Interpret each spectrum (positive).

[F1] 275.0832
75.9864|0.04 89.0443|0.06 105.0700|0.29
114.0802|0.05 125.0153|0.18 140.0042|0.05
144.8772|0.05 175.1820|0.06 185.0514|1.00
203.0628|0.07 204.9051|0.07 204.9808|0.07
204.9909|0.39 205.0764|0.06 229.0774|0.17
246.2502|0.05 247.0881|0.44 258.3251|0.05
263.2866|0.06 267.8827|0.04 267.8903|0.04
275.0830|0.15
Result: Precursor loses CO to 247.0881, CH2O2 to 229.0774. Fragments with one fitting formula: 105.0700 C8H9+. Retention 7.6 min.

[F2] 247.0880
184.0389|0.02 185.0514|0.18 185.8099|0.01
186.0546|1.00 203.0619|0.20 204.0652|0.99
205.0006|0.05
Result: Reads as calcium adduct ion (CaC12H17NO2+). Estimated probability 0.57. Retention 5.7 min.

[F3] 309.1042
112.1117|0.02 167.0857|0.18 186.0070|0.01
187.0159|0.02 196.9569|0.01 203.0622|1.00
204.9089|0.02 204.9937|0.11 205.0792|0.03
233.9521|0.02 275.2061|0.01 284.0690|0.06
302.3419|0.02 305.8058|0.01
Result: Fragments with one fitting formula: 167.0857 C13H11+. Candidate ion formulas, none certain: C19H18O2P+ (43% of fragment height). Retention 8.6 min.

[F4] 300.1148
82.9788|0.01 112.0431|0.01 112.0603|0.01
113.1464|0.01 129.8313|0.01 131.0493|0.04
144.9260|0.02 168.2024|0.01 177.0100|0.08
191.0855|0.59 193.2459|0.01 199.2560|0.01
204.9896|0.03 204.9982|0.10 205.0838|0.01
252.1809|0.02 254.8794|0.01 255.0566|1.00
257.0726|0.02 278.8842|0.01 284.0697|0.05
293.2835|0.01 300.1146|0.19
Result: Precursor loses C2H7N to 255.0566. Candidate ion formulas, none certain: C18H19ClNO+ (53% of fragment height). Top candidate: [M+H]+ of C18H18ClNO. If C18H19ClNO+: assigned ions: 255.0566 C16H12ClO+, 191.0855 C15H11+, 177.0100 C10H6ClO+, 131.0493 C9H7O+. Retention 5.9 min.

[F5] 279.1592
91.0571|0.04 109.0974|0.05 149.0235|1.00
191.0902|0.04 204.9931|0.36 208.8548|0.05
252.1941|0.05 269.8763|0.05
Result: Ion formula probably C16H23O4+. Estimated probability 0.58. Retention 7.0 min.
Chance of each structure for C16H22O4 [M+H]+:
  Dibutyl phthalate, CCCCOC(=O)c1ccccc1C(=O)OCCCC 0.26
  something else 0.74

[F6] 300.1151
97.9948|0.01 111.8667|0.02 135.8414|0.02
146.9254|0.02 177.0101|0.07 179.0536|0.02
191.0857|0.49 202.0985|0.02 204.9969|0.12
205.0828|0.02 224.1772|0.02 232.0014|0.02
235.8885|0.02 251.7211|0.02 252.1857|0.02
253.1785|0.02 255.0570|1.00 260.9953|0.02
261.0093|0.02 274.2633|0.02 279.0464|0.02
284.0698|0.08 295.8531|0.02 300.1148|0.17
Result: Precursor loses C2H7N to 255.0570. Candidate ion formulas, none certain: C18H19ClNO+ (42% of fragment height). Retention 5.9 min.

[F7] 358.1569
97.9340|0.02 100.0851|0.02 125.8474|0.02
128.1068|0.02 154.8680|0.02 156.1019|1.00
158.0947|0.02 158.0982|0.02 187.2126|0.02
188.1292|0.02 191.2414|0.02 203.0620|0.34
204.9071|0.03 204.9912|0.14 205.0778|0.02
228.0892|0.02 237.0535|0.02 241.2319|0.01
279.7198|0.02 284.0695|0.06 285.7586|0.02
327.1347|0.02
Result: Fragments with one fitting formula: 156.1019 C8H14NO2+. Candidate ion formulas, none certain: C21H25ClNO2+ (42% of fragment height); C20H25NO3P+ (42% of fragment height). Retention 6.8 min.

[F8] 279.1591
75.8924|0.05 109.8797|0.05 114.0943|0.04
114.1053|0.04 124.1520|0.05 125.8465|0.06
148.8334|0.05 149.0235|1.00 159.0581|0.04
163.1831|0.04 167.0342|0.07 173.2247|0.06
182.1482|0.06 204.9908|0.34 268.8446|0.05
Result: Ion C16H23O4+, likely [M+H]+ of C16H22O4; structure open. Estimated probability 0.81. Retention 6.3 min.
Fragment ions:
  167.0342 = C8H7O4+

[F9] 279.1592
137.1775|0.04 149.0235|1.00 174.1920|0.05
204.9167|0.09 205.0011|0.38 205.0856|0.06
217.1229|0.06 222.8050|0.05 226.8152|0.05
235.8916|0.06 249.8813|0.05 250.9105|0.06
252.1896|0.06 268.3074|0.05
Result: Ion C16H23O4+, likely [M+H]+ of C16H22O4; structure open. Estimated probability 0.71. Retention 5.8 min.
Fragment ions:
  205.0856 = C12H13O3+ (loss of C4H10O)
  217.1229 = C14H17O2+ (loss of C2H6O2)
Chance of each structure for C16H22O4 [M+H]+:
  Dibutyl phthalate, CCCCOC(=O)c1ccccc1C(=O)OCCCC 0.26
  Butyl isobutyl phthalate, CCCCOC(=O)c1ccccc1C(=O)OCC(C)C 0.04
  something else 0.70

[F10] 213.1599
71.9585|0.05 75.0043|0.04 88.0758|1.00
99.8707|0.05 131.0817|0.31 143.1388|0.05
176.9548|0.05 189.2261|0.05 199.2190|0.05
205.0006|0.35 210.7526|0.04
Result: Ion C11H21N2O2+, likely [M+H]+ of C11H20N2O2; structure open. This scan alone may not settle the call. Estimated probability 0.83. Retention 5.8 min.
Fragment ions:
  88.0758 = C4H10NO+
  131.0817 = C5H11N2O2+ (loss of C6H10)
Chance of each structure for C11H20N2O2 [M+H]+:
  N-cyclohexylmorpholine-4-carboxamide, O=C(NC1CCCCC1)N1CCOCC1 0.34
  something else 0.66

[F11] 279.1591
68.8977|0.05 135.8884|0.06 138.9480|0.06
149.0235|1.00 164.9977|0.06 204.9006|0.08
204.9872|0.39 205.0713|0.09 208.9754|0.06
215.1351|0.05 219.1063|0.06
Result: Ion C16H23O4+, likely [M+H]+ of C16H22O4; structure open. This scan alone may not settle the call. Estimated probability 0.78. Retention 7.5 min.
Chance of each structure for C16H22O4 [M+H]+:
  Dibutyl phthalate, CCCCOC(=O)c1ccccc1C(=O)OCCCC 0.09
  Diisobutyl phthalate, CC(C)COC(=O)c1ccccc1C(=O)OCC(C)C 0.04
  something else 0.87

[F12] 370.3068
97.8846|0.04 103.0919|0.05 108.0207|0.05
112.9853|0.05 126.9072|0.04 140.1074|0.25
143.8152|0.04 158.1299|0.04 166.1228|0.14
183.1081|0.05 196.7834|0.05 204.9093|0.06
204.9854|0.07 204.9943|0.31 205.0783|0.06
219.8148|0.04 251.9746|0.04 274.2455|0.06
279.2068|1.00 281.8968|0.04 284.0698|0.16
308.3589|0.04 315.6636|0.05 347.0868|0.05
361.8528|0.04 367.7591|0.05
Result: Fragments with one fitting formula: 166.1228 C10H16NO+, 140.1074 C8H14NO+. Retention 8.1 min.

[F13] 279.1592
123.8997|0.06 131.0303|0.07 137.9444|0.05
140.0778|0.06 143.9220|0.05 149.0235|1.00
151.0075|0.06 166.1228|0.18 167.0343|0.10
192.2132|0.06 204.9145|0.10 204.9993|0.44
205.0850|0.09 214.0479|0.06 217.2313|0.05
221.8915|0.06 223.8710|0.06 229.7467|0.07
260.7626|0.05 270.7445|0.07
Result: Ion C16H23O4+, likely [M+H]+ of C16H22O4; structure open. Likely class: Benzene and substituted derivatives. Estimated probability 0.81. Retention 8.6 min.
Fragment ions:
  167.0343 = C8H7O4+
  205.0850 = C12H13O3+ (loss of C4H10O)
Chance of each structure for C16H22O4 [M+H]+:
  Dibutyl phthalate, CCCCOC(=O)c1ccccc1C(=O)OCCCC 0.17
  Diisobutyl phthalate, CC(C)COC(=O)c1ccccc1C(=O)OCC(C)C 0.04
  2-O-butan-2-yl 1-O-butyl benzene-1,2-dicarboxylate, CCCCOC(=O)c1ccccc1C(=O)OC(C)CC 0.03
  something else 0.76

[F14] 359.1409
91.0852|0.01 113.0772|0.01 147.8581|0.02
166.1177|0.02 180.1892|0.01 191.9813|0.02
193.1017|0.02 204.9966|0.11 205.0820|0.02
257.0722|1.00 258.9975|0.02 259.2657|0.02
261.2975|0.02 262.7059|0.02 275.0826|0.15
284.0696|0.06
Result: Candidate ion formulas, none certain: C20H24O4P+ (43% of fragment height). Retention 8.4 min.

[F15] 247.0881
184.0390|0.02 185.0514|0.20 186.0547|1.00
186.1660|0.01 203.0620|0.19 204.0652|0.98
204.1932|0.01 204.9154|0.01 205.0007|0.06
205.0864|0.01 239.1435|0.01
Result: Reads as calcium adduct ion (CaC12H17NO2+). Estimated probability 0.57. Retention 5.7 min.

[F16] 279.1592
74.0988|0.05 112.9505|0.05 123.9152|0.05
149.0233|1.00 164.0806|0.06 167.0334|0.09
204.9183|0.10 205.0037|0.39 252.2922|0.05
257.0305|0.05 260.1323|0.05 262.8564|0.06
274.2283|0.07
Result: The ion is C16H23O4+. This scan alone may not settle the call. Estimated probability 0.93. Retention 9.1 min.
Fragment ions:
  167.0334 = C8H7O4+
Chance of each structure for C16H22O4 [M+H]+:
  Dibutyl phthalate, CCCCOC(=O)c1ccccc1C(=O)OCCCC 0.09
  Diisobutyl phthalate, CC(C)COC(=O)c1ccccc1C(=O)OCC(C)C 0.03
  something else 0.88

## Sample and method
Organism or sample type: Chlorella sorokiniana
MS platform: LTQ Orbitrap
Run details: material: culture; extract: ethyl acetate
Project: Thesis - Chapter 3: Extraction Solvent
Keywords: Microalgae
MassIVE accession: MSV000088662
